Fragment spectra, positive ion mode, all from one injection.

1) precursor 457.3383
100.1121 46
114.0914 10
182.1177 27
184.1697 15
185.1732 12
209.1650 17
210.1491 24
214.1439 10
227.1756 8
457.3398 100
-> Likely formula C23H44N4O5 ([M+H]+, ion C23H45N4O5+). Observed at 237 s.
Fragment ions: 457.3398 precursor | 227.1756 C12H23N2O2+ | 214.1439 C11H20NO3+ | 210.1491 C12H20NO2+ | 209.1650 C12H21N2O+ | 184.1697 C11H22NO+ | 182.1177 C10H16NO2+ | 114.0914 C6H12NO+ | 100.1121 C6H14N+

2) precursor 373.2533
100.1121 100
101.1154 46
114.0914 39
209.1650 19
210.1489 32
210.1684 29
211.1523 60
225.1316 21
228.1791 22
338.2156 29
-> Likely formula C18H33N3O5 ([M+H]+, ion C18H34N3O5+). The selected precursor is its M+1 isotope peak. Observed at 240 s.

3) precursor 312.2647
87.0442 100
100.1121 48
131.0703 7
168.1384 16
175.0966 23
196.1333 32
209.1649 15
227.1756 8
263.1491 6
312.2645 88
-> Ion formula probably C17H34N3O2+. Observed at 242 s.
Fragment ions: 312.2645 precursor | 227.1756 C12H23N2O2+ | 209.1649 C12H21N2O+ | 196.1333 C11H18NO2+ | 168.1384 C10H18NO+ | 100.1121 C6H14N+ | 87.0442 C4H7O2+

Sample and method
Source given for the study: environmental samples
Mass spectrometer: Q Exactive
Study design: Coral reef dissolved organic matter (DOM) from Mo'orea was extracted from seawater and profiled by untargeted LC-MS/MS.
Material: seawater DOM (PPL extract)
Method: Q Exactive LC-MS/MS, PPL extract
Setting: coral reef, Mo'orea
Title: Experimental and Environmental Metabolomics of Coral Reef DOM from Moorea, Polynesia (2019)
